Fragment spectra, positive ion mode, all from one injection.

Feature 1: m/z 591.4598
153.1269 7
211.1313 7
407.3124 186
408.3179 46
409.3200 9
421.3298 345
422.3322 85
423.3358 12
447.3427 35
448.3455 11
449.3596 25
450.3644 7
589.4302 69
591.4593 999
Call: Tentative composition C34H64NaO6+. Confidence 0.69. RT 421 s.
Peak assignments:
407.3124 C23H44NaO4+
447.3427 C26H48NaO4+
449.3596 C26H50NaO4+
591.4593 C34H64NaO6+ (precursor)

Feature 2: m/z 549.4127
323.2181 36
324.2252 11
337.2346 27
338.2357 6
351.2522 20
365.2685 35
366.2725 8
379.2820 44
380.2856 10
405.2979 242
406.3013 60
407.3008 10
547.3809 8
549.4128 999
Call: Ion C31H58NaO6+, likely [M+Na]+ of C31H58O6; structure open. Class: Glycerolipids. Confidence 0.78. RT 426 s.
Peak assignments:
323.2181 C17H32NaO4+
337.2346 C18H34NaO4+
351.2522 C21H35O4+
365.2685 C22H37O4+
379.2820 C21H40NaO4+
405.2979 C23H42NaO4+
549.4128 C31H58NaO6+ (precursor)

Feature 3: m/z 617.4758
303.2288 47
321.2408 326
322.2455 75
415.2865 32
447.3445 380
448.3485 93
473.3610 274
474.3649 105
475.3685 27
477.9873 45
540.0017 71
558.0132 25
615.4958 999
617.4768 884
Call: Tentative composition C36H66NaO6+. Another ion of the same compound would help confirm this. RT 427 s.

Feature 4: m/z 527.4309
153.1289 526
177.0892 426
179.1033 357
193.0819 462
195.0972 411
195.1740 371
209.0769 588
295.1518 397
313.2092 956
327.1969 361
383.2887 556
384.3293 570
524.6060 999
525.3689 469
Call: Tentative composition C31H59O6+. This scan alone may not settle the call. Some main peaks are unassigned, so the spectrum may be mixed. RT 428 s.

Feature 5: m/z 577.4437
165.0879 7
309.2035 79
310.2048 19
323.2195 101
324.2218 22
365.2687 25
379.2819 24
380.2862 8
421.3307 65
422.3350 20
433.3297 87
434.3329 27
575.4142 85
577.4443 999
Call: Tentative composition C33H62NaO6+. Confidence 0.61. RT 429 s.
Peak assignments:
165.0879 C8H14NaO2+
309.2035 C16H30NaO4+
323.2195 C17H32NaO4+
365.2687 C22H37O4+
379.2819 C21H40NaO4+
421.3307 C26H45O4+
433.3297 C25H46NaO4+
577.4443 C33H62NaO6+ (precursor)

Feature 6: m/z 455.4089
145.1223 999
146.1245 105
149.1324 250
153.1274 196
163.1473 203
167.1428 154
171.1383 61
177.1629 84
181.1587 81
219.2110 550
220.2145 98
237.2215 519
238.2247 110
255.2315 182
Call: Ion C28H55O4+, likely [M+H]+ of C28H54O4; structure open. Class: Fatty Acyls. Confidence 0.97. RT 431 s.
Peak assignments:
145.1223 C8H17O2+
149.1324 C11H17+
153.1274 C10H17O+
163.1473 C12H19+
167.1428 C11H19O+
171.1383 C10H19O2+
177.1629 C13H21+
181.1587 C12H21O+
219.2110 C16H27+
237.2215 C16H29O+
255.2315 C16H31O2+
Possible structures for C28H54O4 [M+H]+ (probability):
0.07 2-octanoyloxyicosanoic acid, CCCCCCCCCCCCCCCCCCC(OC(=O)CCCCCCC)C(=O)O
0.07 9-octanoyloxyicosanoic acid, CCCCCCCCCCCC(CCCCCCCC(=O)O)OC(=O)CCCCCCC
0.86 none of these

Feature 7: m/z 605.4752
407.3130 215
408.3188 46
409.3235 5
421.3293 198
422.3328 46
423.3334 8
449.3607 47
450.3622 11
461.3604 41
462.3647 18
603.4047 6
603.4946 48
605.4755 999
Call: Tentative composition C35H66NaO6+. This scan alone may not settle the call. Confidence 0.72. RT 433 s.
Peak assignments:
407.3130 C23H44NaO4+
421.3293 C24H46NaO4+
461.3604 C27H50NaO4+
605.4755 C35H66NaO6+ (precursor)

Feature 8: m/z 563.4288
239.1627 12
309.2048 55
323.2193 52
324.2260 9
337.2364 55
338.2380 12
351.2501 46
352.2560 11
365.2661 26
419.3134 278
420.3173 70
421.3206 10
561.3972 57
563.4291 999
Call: Tentative composition C32H60NaO6+. Confidence 0.79. RT 435 s.
Peak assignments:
309.2048 C18H29O4+
323.2193 C17H32NaO4+
337.2364 C20H33O4+
351.2501 C19H36NaO4+
365.2661 C20H38NaO4+
419.3134 C24H44NaO4+
563.4291 C32H60NaO6+ (precursor)

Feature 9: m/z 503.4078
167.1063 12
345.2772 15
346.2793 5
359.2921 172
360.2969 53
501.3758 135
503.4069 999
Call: Tentative composition C30H56NaO4+. This scan alone may not settle the call. RT 438 s.

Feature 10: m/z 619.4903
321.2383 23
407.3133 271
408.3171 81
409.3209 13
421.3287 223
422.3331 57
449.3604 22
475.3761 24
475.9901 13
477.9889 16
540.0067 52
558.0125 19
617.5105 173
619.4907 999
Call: Tentative composition C36H68NaO6+. Another ion of the same compound would help confirm this. Confidence 0.79. RT 447 s.
Peak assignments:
407.3133 C23H44NaO4+
421.3287 C24H46NaO4+
449.3604 C26H50NaO4+
475.3761 C28H52NaO4+
619.4907 C36H68NaO6+ (precursor)

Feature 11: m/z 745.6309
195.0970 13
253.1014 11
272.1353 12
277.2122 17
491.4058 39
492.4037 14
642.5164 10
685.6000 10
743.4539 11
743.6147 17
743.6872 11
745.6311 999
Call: Tentative composition C45H86NaO6+. This scan alone may not settle the call. RT 450 s.

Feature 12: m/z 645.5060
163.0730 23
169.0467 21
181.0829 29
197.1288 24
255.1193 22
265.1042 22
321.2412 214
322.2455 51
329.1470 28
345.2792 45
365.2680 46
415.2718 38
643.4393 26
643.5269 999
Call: Tentative composition C38H70NaO6+. This scan alone may not settle the call. Some main peaks are unassigned, so the spectrum may be mixed. RT 451 s.

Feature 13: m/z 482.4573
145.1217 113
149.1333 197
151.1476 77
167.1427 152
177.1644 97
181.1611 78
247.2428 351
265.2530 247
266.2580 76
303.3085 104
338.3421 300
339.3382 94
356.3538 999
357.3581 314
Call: Tentative composition C30H60NO3+. This scan alone may not settle the call. RT 455 s.

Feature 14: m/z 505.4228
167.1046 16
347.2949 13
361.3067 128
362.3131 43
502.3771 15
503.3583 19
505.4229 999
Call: Ion C30H58NaO4+, likely [M+Na]+ of C30H58O4; structure open. Class: Fatty Acyls. This scan alone may not settle the call. Confidence 0.73. RT 458 s.
Peak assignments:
167.1046 C8H16NaO2+
361.3067 C22H42NaO2+
505.4229 C30H58NaO4+ (precursor)
Possible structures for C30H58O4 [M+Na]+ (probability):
0.09 2-hydroxy docosanoic acid-C9:0, CCCCCCCCCCCCCCCCCCCC(OC(=O)CCCCCCCC)C(=O)O
0.07 9-nonanoyloxyhenicosanoic acid, CCCCCCCCCCCCC(CCCCCCCC(=O)O)OC(=O)CCCCCCCC
0.84 none of these

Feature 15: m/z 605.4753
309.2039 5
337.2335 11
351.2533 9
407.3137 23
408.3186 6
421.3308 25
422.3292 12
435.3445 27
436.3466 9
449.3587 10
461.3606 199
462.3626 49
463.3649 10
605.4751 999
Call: Tentative composition C35H66NaO6+. Confidence 0.79. RT 459 s.
Peak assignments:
351.2533 C21H35O4+
407.3137 C23H44NaO4+
421.3308 C26H45O4+
435.3445 C25H48NaO4+
449.3587 C26H50NaO4+
461.3606 C27H50NaO4+
605.4751 C35H66NaO6+ (precursor)

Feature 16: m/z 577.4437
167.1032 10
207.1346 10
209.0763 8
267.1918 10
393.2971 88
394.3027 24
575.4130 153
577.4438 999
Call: Tentative composition C33H62NaO6+. This scan alone may not settle the call. RT 465 s.

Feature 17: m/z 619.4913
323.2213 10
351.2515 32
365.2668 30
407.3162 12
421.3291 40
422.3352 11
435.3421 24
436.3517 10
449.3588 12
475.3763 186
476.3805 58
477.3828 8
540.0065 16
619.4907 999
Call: Tentative composition C36H68NaO6+. RT 473 s.
Peak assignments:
323.2213 C19H31O4+
351.2515 C19H36NaO4+
365.2668 C20H38NaO4+
407.3162 C25H43O4+
421.3291 C24H46NaO4+
449.3588 C26H50NaO4+
475.3763 C28H52NaO4+
619.4907 C36H68NaO6+ (precursor)

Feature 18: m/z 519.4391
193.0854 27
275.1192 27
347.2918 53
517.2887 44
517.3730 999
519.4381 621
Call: The ion is C31H60NaO4+. Another ion of the same compound would help confirm this. RT 473 s.

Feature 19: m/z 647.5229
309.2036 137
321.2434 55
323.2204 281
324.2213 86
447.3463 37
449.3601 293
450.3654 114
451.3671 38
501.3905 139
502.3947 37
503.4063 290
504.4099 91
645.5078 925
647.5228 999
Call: Tentative composition C38H72NaO6+. Confidence 0.79. RT 476 s.
Peak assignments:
309.2036 C16H30NaO4+
321.2434 C20H33O3+
323.2204 C19H31O4+
449.3601 C26H50NaO4+
501.3905 C30H54NaO4+
503.4063 C30H56NaO4+
647.5228 C38H72NaO6+ (precursor)

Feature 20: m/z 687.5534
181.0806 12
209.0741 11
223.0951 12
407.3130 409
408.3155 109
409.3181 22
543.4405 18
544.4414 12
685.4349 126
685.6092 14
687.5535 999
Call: Ion C41H76NaO6+, likely [M+Na]+ of C41H76O6; structure open. Confidence 0.71. RT 479 s.
Peak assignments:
407.3130 C23H44NaO4+
687.5535 C41H76NaO6+ (precursor)

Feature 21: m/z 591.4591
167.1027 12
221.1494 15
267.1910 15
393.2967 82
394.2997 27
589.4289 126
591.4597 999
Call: Tentative composition C34H64NaO6+. This scan alone may not settle the call. RT 479 s.

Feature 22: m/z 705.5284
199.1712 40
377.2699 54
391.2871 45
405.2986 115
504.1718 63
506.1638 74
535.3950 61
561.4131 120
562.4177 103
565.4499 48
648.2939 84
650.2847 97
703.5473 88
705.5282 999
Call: Tentative composition C40H74NaO8+. RT 483 s.

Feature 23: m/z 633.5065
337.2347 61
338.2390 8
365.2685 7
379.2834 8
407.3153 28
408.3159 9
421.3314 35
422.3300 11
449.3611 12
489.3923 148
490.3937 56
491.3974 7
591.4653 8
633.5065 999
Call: Tentative composition C37H70NaO6+. RT 488 s.
Peak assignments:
337.2347 C18H34NaO4+
365.2685 C22H37O4+
379.2834 C23H39O4+
407.3153 C25H43O4+
421.3314 C26H45O4+
489.3923 C29H54NaO4+
633.5065 C37H70NaO6+ (precursor)

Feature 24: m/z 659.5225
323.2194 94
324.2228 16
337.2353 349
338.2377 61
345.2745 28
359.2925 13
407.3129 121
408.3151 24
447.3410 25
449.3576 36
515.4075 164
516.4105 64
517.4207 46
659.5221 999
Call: Tentative composition C39H72NaO6+. Confidence 0.82. RT 494 s.
Peak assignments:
323.2194 C17H32NaO4+
337.2353 C18H34NaO4+
407.3129 C23H44NaO4+
515.4075 C31H56NaO4+
517.4207 C31H58NaO4+
659.5221 C39H72NaO6+ (precursor)

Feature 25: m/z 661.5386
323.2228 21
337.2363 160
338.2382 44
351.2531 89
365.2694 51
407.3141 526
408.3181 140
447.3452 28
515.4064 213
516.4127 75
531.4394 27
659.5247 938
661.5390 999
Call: Tentative composition C39H74NaO6+. This scan alone may not settle the call. RT 496 s.

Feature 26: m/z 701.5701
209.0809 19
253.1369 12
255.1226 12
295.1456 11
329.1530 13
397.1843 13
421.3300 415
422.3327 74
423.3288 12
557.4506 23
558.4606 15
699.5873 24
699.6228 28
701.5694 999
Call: Tentative composition C42H78NaO6+. Confidence 0.60. RT 497 s.
Peak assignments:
209.0809 C11H13O4+
701.5694 C42H78NaO6+ (precursor)

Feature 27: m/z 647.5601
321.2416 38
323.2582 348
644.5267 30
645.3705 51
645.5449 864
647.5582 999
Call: Ranked ion formulas (unconfirmed): C41H75O5+ 0.38. RT 497 s.

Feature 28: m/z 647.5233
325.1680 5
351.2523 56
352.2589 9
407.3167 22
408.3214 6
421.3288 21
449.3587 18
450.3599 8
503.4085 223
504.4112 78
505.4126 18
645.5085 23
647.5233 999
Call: Tentative composition C38H72NaO6+. RT 505 s.
Peak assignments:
351.2523 C21H35O4+
407.3167 C25H43O4+
421.3288 C24H46NaO4+
449.3587 C26H50NaO4+
503.4085 C30H56NaO4+
647.5233 C38H72NaO6+ (precursor)

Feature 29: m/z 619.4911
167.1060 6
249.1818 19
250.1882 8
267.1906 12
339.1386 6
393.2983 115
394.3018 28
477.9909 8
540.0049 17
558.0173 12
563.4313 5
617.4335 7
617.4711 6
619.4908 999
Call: Ion C36H68NaO6+, likely [M+Na]+ of C36H68O6; structure open. Confidence 0.82. RT 511 s.
Peak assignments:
167.1060 C10H15O2+
249.1818 C14H26NaO2+
619.4908 C36H68NaO6+ (precursor)

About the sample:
Mass spectrometer: maXis
This injection: run type: standard; method: LC-MS/MS, maXis Q-ToF, positive mode; material: synthetic acyl ester mixture with fatty acid C8:0
Project: Synthetic mixtures of acyl esters
